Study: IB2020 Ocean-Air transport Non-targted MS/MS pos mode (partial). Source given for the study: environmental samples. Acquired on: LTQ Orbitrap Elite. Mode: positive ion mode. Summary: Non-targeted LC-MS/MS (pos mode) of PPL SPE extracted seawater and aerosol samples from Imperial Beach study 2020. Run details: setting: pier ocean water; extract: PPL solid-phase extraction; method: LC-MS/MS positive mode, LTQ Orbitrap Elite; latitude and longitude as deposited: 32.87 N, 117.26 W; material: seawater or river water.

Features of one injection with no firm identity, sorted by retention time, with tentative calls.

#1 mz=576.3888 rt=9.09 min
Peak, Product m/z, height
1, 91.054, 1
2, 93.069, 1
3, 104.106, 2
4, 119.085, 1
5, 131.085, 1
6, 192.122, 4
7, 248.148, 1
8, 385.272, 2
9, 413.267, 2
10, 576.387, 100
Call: Tentative composition C33H54NO7+.
Peak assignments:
- 576.387: precursor
- 413.267: C26H37O4+
- 385.272: C25H37O3+
- 248.148: C11H22NO5+
- 192.122: C8H18NO4+
- 131.085: C10H11+
- 119.085: C9H11+
- 104.106: C5H14NO+
- 93.069: C7H9+
- 91.054: C7H7+

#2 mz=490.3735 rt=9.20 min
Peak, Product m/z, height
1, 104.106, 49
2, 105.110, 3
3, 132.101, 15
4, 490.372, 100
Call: Likely LDGCC 16:0, CCCCCCCCCCCCCCCC(=O)OCC(O)COC(OCC[N+](C)(C)C)C(=O)[O-] or a close isomer (C26H51NO7, [M+H]+).
Chance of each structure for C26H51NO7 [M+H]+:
- 84% LDGCC 16:0, CCCCCCCCCCCCCCCC(=O)OCC(O)COC(OCC[N+](C)(C)C)C(=O)[O-]
- 16% something else
Peak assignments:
- 490.372: precursor
- 132.101: C6H14NO2+
- 104.106: C5H14NO+

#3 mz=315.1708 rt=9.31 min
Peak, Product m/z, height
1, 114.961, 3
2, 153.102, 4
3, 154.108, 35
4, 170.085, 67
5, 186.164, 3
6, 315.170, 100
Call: Fragments with one fitting formula: 154.108 C6H12N5+, 153.102 C8H13N2O+.

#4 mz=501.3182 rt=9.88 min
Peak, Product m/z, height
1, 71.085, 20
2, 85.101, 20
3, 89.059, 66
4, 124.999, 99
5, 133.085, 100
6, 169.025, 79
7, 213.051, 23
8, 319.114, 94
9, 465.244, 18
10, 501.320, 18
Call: [M+H]+ of C23H49O9P; a weak lead is CCCCCCCCCCCCCOCCOCCOCCOCCOCCOP(=O)(O)O or something close to it. Class: Organic phosphoric acids and derivatives.
Chance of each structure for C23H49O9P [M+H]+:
- 21% CCCCCCCCCCCCCOCCOCCOCCOCCOCCOP(=O)(O)O
- 79% something else
Peak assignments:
- 501.320: precursor
- 319.114: C10H24O9P+
- 213.051: C6H14O6P+
- 169.025: C4H10O5P+
- 133.085: C6H13O3+
- 124.999: C2H6O4P+
- 89.059: C4H9O2+
- 85.101: C6H13+
- 71.085: C5H11+

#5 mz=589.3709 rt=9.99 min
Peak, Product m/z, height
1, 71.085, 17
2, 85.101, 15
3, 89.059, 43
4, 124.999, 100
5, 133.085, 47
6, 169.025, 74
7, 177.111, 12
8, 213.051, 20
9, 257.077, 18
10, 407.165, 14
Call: C27H58O11P+; most likely C27H57O11P as [M+H]+. No structure assigned. Class: Organic phosphoric acids and derivatives.
Chance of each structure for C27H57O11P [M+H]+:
- 6% CCCCCCCCCCCCCOCCOCCOCCOCCOCCOCCOCCOP(=O)(O)O (in silico)
- 4% CC(C)CCCCCCCCCCOCCOCCOCCOCCOCCOCCOCCOP(=O)(O)O (in silico)
- 90% something else
Peak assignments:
- 407.165: C14H32O11P+
- 257.077: C8H18O7P+
- 213.051: C6H14O6P+
- 177.111: C8H17O4+
- 169.025: C4H10O5P+
- 133.085: C6H13O3+
- 124.999: C2H6O4P+
- 89.059: C4H9O2+
- 85.101: C6H13+
- 71.085: C5H11+

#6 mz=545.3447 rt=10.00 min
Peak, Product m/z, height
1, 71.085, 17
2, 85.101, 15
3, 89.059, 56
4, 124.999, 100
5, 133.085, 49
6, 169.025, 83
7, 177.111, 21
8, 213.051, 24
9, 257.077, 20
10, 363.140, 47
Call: [M+H]+ of C25H53O10P; a weak lead is CCCCCCCCCCCCCOCCOCCOCCOCCOCCOCCOP(=O)(O)O or something close to it. Class: Organic phosphoric acids and derivatives.
Chance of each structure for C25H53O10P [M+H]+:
- 18% CCCCCCCCCCCCCOCCOCCOCCOCCOCCOCCOP(=O)(O)O
- 8% CC(C)CCCCCCCCCCOCCOCCOCCOCCOCCOCCOP(=O)(O)O
- 74% something else
Peak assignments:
- 363.140: C12H28O10P+
- 257.077: C8H18O7P+
- 213.051: C6H14O6P+
- 177.111: C8H17O4+
- 169.025: C4H10O5P+
- 133.085: C6H13O3+
- 124.999: C2H6O4P+
- 89.059: C4H9O2+
- 85.101: C6H13+
- 71.085: C5H11+

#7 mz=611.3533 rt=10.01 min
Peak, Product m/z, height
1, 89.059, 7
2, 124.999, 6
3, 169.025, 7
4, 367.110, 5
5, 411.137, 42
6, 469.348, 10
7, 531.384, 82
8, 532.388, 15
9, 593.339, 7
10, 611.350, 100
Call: Tentative composition C27H57NaO11P+.
Chance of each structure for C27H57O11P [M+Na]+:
- 14% CCCCCCCCCCCCCOCCOCCOCCOCCOCCOCCOCCOP(=O)(O)O (in silico)
- 86% something else
Peak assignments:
- 611.350: precursor
- 593.339: C27H55NaO10P+ (loss of H2O)
- 531.384: C27H56NaO8+ (loss of HPO3)
- 469.348: C25H50NaO6+
- 411.137: C14H29NaO10P+
- 367.110: C12H25NaO9P+
- 89.059: C4H9O2+

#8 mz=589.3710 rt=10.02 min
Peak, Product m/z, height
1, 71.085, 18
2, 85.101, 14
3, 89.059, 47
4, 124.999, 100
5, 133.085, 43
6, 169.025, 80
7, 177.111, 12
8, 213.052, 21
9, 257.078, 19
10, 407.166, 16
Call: C27H58O11P+; most likely C27H57O11P as [M+H]+. No structure assigned. Class: Organic phosphoric acids and derivatives.
Chance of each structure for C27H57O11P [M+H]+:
- 6% CCCCCCCCCCCCCOCCOCCOCCOCCOCCOCCOCCOP(=O)(O)O (in silico)
- 4% CC(C)CCCCCCCCCCOCCOCCOCCOCCOCCOCCOCCOP(=O)(O)O (in silico)
- 90% something else
Peak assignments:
- 407.166: C14H32O11P+
- 257.078: C8H18O7P+
- 213.052: C6H14O6P+
- 177.111: C8H17O4+
- 169.025: C4H10O5P+
- 133.085: C6H13O3+
- 124.999: C2H6O4P+
- 89.059: C4H9O2+
- 85.101: C6H13+
- 71.085: C5H11+

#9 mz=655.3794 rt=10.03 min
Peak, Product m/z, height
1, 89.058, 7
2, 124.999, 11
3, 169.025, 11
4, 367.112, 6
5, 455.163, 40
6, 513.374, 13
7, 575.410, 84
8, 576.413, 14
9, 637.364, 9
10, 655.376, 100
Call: Precursor loses HPO3 to 575.410.

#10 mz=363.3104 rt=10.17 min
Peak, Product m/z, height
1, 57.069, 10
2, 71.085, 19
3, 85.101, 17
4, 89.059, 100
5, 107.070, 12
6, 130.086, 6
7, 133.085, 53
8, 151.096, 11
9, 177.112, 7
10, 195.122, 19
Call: [M+H]+ of C20H42O5; a weak lead is 3,6,9,12-Tetraoxatetracosan-1-ol, CCCCCCCCCCCCOCCOCCOCCOCCO or something close to it. Class: Organooxygen compounds.
Chance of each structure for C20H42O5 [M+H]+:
- 56% 3,6,9,12-Tetraoxatetracosan-1-ol, CCCCCCCCCCCCOCCOCCOCCOCCO
- 44% something else
Peak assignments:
- 195.122: C8H19O5+
- 151.096: C6H15O4+
- 107.070: C4H11O3+
- 85.101: C6H13+
- 71.085: C5H11+
- 57.069: C4H9+

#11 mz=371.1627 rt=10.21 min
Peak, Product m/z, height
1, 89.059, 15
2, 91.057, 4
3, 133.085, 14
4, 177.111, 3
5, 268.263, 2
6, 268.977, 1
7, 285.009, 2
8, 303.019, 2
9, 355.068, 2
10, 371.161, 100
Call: Fragments with one fitting formula: 133.085 C6H13O3+, 89.059 C4H9O2+. Tentative formulas, best first: C17H27N2O5S+ (score 0.15, explains 60%).

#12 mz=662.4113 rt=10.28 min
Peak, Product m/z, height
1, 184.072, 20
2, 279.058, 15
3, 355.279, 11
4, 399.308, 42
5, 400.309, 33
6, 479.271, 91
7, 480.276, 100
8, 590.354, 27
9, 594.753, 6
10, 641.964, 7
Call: Ion formula C33H60NO12+; adduct and structure open. This scan alone may not settle the call.
Peak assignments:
- 480.276: C22H42NO10+
- 399.308: C23H43O5+
- 184.072: C9H12O4+•

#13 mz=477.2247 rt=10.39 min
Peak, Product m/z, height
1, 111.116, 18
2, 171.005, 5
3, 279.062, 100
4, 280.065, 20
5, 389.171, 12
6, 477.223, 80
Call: [M+Na]+ of C27H34O6; a weak lead is CC(C)C(=O)OCC(C)(C)C(OC(=O)c1ccccc1C(=O)OCc1ccccc1)C(C)C or something close to it. Class: Benzene and substituted derivatives.
Chance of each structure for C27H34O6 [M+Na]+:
- 56% CC(C)C(=O)OCC(C)(C)C(OC(=O)c1ccccc1C(=O)OCc1ccccc1)C(C)C
- 8% CCCC(=O)OCC(C)(C)C(OC(=O)c1ccccc1C(=O)OCc1ccccc1)C(C)C
- 3% CC(C)C(=O)OC(C(C)C)C(C)(C)COC(=O)c1ccccc1C(=O)OCc1ccccc1 (in silico)
- 33% something else
Peak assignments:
- 477.223: precursor
- 279.062: C15H12NaO4+
- 111.116: C8H15+

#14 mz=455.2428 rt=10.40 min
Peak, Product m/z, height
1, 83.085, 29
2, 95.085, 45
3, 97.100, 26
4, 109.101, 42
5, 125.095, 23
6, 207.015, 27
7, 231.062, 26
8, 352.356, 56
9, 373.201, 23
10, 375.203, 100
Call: Tentative composition C27H35O6+. This scan alone may not settle the call.
Peak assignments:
- 125.095: C8H13O+
- 109.101: C8H13+
- 97.100: C7H13+
- 95.085: C7H11+
- 83.085: C6H11+

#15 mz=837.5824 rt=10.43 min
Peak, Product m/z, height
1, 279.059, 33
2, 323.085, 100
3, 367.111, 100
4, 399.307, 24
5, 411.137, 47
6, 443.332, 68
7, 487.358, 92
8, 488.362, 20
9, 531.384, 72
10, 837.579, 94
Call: Tentative composition C42H87NaO12P+.
Chance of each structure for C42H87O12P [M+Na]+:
- 10% CCCCCCCCCCCCCOCCOCCOCCOCCOP(=O)(O)OCCOCCOCCOCCOCCCCCCCCCCCCC (in silico)
- 3% CCCCCCCCCCCCCOCCOCCOCCOCCOCCOP(=O)(O)OCCOCCOCCOCCCCCCCCCCCCC (in silico)
- 87% something else
Peak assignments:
- 837.579: precursor
- 531.384: C27H56NaO8+
- 487.358: C25H52NaO7+
- 443.332: C23H48NaO6+
- 399.307: C21H44NaO5+
- 367.111: C12H25NaO9P+
- 323.085: C10H21NaO8P+
- 279.059: C8H17NaO7P+
